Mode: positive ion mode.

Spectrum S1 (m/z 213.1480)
84.959 | 58; 105.086 | 53; 125.059 | 51 (C7H9O2+ (loss of C5H12O)); 133.101 | 80 (C10H13+ (loss of C2H8O3)); 135.116 | 1000 (C10H15+ (loss of C2H6O3)); 136.128 | 65; 139.073 | 48; 153.128 | 60 (C10H17O+ (loss of C2H4O2)); 166.118 | 43; 177.129 | 62; 182.073 | 44; 191.967 | 75; 195.136 | 755; 213.146 | 454 (C12H21O3+ (precursor))
-> Ion C12H21O3+, likely [M+H]+ of C12H20O3; structure open. This scan alone may not settle the call. Retention time: 2.6 min.
Possible structures for C12H20O3 [M+H]+ (probability): cucurbic acid, CCC=CCC1C(O)CCC1CC(=O)O: 0.44 | CCC=CCC1CCC(O)C1CC(=O)O: 0.04 | CCCCCC12OC(=O)CC1CCC2O: 0.03 | none of these: 0.49

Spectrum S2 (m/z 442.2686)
205.133 | 170 (C12H17N2O+); 206.077 | 38; 206.117 | 447 (C12H16NO2+); 207.120 | 121; 249.105 | 40; 276.203 | 43; 277.186 | 48; 294.220 | 121 (C21H28N+); 309.096 | 41; 349.115 | 46; 400.210 | 40; 425.246 | 98; 425.772 | 37; 442.267 | 1000 (C25H36N3O4+ (precursor))
-> Best ion formula, uncertain: C25H36N3O4+. Retention time: 2.6 min.

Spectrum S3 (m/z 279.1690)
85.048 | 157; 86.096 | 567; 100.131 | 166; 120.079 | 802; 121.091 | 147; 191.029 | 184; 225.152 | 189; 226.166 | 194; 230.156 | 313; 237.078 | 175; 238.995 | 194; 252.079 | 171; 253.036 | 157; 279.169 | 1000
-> The ion is C15H23N2O3+. This scan alone may not settle the call. Retention time: 2.6 min.

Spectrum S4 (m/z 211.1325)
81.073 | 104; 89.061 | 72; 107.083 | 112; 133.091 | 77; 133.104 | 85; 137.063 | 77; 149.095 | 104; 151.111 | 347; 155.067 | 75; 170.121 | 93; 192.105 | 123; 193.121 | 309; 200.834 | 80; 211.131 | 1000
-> Ion C12H19O3+, likely [M+H]+ of C12H18O3; structure open. Retention time: 2.6 min.

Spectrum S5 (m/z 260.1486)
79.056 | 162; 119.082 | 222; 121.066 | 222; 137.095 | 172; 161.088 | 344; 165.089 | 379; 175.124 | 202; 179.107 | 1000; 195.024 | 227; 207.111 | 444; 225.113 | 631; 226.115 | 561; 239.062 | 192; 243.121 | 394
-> The ion is C12H22NO5+. Much of the strong signal is not assigned to this ion. Retention time: 2.6 min.

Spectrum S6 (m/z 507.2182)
133.102 | 51 (C10H13+); 164.108 | 52; 179.104 | 64 (C9H16NaO2+); 212.129 | 79; 230.139 | 101; 254.872 | 66; 265.104 | 1000 (C12H18NaO5+); 266.109 | 167; 326.215 | 53; 369.148 | 53; 422.272 | 51; 423.269 | 50; 504.193 | 66; 505.259 | 56
-> Ion C24H36NaO10+, likely [2M+Na]+ of C12H18O5; structure open. Another ion of the same compound would help confirm this. Retention time: 2.6 min.

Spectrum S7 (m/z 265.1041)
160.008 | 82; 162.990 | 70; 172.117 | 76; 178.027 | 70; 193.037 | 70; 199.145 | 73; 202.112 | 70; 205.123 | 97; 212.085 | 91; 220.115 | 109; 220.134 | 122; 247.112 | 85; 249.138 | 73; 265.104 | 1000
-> Best ion formula, uncertain: C12H18NaO5+. Another ion of the same compound would help confirm this. Retention time: 2.7 min.

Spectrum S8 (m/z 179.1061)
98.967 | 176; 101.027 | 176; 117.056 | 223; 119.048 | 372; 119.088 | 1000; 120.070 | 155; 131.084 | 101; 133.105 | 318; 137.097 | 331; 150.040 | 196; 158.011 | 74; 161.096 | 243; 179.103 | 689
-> The ion is C11H15O2+. Retention time: 2.7 min.

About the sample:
Source: Mus musculus
MS platform: maXis
Health: autism spectrum disorder model
Dataset: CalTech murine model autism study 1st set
